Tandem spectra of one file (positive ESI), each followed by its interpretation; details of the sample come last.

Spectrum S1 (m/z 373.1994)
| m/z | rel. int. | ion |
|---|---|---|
| 295.1678 | 3 | C20H23O2+ (loss of C2H6O3) |
| 309.1830 | 3 | C21H25O2+ (loss of CH2O2 + H2O) |
| 311.1979 | 3 |  |
| 313.1793 | 3 | C20H25O3+ (loss of C2H4O2) |
| 327.1933 | 5 | C21H27O3+ (loss of CH2O2) |
| 327.2303 | 2 |  |
| 329.1716 | 2 |  |
| 329.2077 | 9 |  |
| 337.1780 | 2 | C22H25O3+ (loss of 2 H2O) |
| 341.1344 | 2 |  |
| 355.1523 | 3 |  |
| 355.1881 | 10 | C22H27O4+ (loss of H2O) |
| 355.2248 | 3 |  |
| 373.1970 | 100 | precursor |
Annotation: Ion formula probably C22H29O5+. Retention 445 s.

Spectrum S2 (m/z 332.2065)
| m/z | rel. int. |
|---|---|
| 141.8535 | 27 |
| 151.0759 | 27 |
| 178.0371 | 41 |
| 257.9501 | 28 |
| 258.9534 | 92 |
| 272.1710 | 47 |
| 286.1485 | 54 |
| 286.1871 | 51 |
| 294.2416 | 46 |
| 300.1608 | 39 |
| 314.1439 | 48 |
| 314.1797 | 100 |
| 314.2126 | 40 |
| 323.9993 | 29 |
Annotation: Ion formula probably C16H30NO6+. This ion alone may not settle the call. Retention 456 s.

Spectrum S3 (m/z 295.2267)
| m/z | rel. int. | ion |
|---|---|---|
| 57.0694 | 9 | C4H9+ |
| 95.0853 | 7 | C7H11+ |
| 113.0954 | 9 | C7H13O+ |
| 137.0589 | 8 | C8H9O2+ |
| 151.1110 | 11 | C10H15O+ |
| 165.1268 | 14 | C11H17O+ |
| 175.1111 | 8 |  |
| 179.1061 | 13 | C11H15O2+ |
| 193.1217 | 14 | C12H17O2+ |
| 221.1160 | 24 |  |
| 239.1269 | 75 |  |
| 277.1799 | 35 |  |
| 277.2151 | 69 | C18H29O2+ (loss of H2O) |
| 295.2258 | 100 | precursor |
Annotation: Ion formula probably C18H31O3+. Retention 478 s.

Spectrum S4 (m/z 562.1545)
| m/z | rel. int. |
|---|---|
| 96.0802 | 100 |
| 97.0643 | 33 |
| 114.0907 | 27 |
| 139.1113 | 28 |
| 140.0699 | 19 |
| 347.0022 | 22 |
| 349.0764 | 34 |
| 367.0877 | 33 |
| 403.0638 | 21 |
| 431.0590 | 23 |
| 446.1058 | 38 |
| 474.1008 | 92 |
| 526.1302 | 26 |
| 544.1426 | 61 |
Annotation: Mass differences fit H2O to 544.1426. Small ions: 140.0699 C7H10NO2+, 139.1113 C9H15O+, 114.0907 C6H12NO+, 97.0643 C6H9O+, 96.0802 C6H10N+. No confident formula. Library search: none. Retention 495 s.

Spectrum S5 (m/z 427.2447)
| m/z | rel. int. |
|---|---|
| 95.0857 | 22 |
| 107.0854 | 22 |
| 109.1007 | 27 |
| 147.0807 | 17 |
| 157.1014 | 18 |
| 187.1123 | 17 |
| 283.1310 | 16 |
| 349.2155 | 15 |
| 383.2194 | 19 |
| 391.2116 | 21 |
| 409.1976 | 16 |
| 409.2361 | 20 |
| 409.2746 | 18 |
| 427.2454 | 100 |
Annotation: Ion formula probably C24H36NaO5+. Retention 497 s.

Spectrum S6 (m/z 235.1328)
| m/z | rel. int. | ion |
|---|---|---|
| 151.0387 | 3 | C8H7O3+ (loss of C6H12) |
| 151.0741 | 2 | C9H11O2+ (loss of C5H8O) |
| 161.0588 | 2 | C10H9O2+ (loss of C4H10O) |
| 161.1314 | 2 | C12H17+ (loss of C2H2O3) |
| 175.0743 | 2 | C11H11O2+ (loss of C3H8O) |
| 175.1111 | 3 | C12H15O+ (loss of C2H4O2) |
| 179.0700 | 4 | C10H11O3+ (loss of C4H8) |
| 189.1265 | 3 | C13H17O+ (loss of CH2O2) |
| 193.0851 | 2 | C11H13O3+ (loss of C3H6) |
| 207.1164 | 2 |  |
| 207.1355 | 2 |  |
| 217.1215 | 7 | C14H17O2+ (loss of H2O) |
| 217.1941 | 3 |  |
| 235.1322 | 100 | precursor |
Annotation: Ion C14H19O3+, likely [M+H]+ of C14H18O3; structure open. Retention 508 s.
Possible structures for C14H18O3 [M+H]+ (probability): CC(C)=CCCC1=CCC2C(=O)OC(=O)C2C1: 0.10 | CC(C)=CCC1C(C)=CCC2C(=O)OC(=O)C21: 0.05 | something else: 0.85

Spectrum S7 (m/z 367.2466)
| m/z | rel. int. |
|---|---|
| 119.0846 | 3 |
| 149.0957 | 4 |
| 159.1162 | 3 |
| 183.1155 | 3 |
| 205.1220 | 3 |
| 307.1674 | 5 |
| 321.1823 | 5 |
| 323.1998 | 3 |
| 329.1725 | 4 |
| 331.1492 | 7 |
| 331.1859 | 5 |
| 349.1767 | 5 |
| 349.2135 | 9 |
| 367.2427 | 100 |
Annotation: Small ions: 159.1162 C12H15+, 149.0957 C10H13O+, 119.0846 C9H11+. No confident formula. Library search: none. Retention 512 s.

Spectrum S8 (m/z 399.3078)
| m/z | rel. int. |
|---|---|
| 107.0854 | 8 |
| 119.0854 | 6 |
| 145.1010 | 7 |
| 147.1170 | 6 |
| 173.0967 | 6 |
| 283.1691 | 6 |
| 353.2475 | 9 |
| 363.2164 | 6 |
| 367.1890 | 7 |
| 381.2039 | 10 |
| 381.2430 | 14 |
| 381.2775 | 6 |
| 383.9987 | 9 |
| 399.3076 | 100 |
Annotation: Small ions: 145.1010 C11H13+, 119.0854 C9H11+, 107.0854 C8H11+. No confident formula. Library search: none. Retention 537 s.

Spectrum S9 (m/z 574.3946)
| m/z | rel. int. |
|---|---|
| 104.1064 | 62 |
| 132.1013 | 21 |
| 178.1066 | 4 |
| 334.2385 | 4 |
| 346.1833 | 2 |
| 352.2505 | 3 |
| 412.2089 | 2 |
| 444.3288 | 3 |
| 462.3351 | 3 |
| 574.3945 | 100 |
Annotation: Small ions: 132.1013 C6H14NO2+, 104.1064 C5H14NO+. No confident formula. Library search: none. Retention 540 s.

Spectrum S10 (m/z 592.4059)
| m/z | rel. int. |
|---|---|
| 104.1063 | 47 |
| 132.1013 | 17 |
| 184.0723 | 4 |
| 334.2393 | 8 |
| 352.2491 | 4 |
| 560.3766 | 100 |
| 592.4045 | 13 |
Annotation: Mass differences fit CH4O to 560.3766. Small ions: 132.1013 C6H14NO2+, 104.1063 C5H14NO+. No confident formula. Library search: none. Retention 550 s.

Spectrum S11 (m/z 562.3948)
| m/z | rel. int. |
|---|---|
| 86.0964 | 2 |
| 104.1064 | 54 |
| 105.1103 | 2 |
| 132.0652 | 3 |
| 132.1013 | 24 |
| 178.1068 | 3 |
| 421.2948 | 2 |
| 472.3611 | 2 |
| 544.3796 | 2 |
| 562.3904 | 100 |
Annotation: Ranked ion formulas (unconfirmed): C29H56NO9+ (56% of fragment height). Under C29H56NO9+: assigned ions: 472.3611 C26H50NO6+, 178.1068 C7H16NO4+, 132.1013 C6H14NO2+, 132.0652 C5H10NO3+, 104.1064 C5H14NO+, 86.0964 C5H12N+. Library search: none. Retention 553 s.

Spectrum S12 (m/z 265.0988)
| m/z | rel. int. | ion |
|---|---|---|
| 109.0278 | 42 | C6H5O2+ |
| 183.0562 | 3 |  |
| 201.1263 | 1 |  |
| 229.1219 | 1 |  |
| 241.8744 | 1 |  |
| 247.1521 | 2 |  |
| 265.0991 | 100 | precursor |
Annotation: Ion formula probably C13H17N2O2S+. Retention 577 s.

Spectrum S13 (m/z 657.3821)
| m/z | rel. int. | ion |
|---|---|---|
| 104.1057 | 3 |  |
| 149.1340 | 3 |  |
| 149.1895 | 3 |  |
| 154.9085 | 3 |  |
| 155.0703 | 3 |  |
| 185.0263 | 3 |  |
| 211.0926 | 3 |  |
| 285.2404 | 8 | C17H33O3+ |
| 399.2794 | 3 |  |
| 429.1716 | 19 | C18H30NaO10+ |
| 453.1108 | 3 |  |
| 469.2750 | 83 | C23H42NaO8+ |
| 613.9383 | 3 |  |
| 657.3810 | 100 | precursor |
Annotation: Ion formula probably C32H58NaO12+. This ion alone may not settle the call. Retention 580 s.

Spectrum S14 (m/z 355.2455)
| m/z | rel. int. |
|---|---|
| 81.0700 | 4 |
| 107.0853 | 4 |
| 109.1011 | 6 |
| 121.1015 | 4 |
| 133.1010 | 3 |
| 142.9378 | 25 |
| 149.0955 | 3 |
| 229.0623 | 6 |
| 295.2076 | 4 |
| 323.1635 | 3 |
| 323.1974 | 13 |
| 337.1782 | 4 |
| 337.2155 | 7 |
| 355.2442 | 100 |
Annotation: Small ions: 149.0955 C10H13O+, 133.1010 C10H13+, 109.1011 C8H13+, 107.0853 C8H11+. No confident formula. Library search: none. Retention 590 s.

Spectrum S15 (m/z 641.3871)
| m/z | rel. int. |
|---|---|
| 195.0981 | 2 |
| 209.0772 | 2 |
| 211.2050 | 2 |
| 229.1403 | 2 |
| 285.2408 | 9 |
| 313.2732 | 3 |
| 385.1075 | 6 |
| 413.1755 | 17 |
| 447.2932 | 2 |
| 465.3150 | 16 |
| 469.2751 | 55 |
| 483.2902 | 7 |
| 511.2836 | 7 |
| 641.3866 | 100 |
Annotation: No confident formula. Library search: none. Retention 608 s.

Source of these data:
Source given for the study: environmental samples
Acquired on: LTQ Orbitrap Elite
Latitude and longitude as deposited: 32.58 N, 117.13 W
Extract: PPL solid-phase extraction
Method: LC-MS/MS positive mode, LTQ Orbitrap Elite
Setting: surf zone
Material: seawater or river water
Site: Imperial Beach
Dataset: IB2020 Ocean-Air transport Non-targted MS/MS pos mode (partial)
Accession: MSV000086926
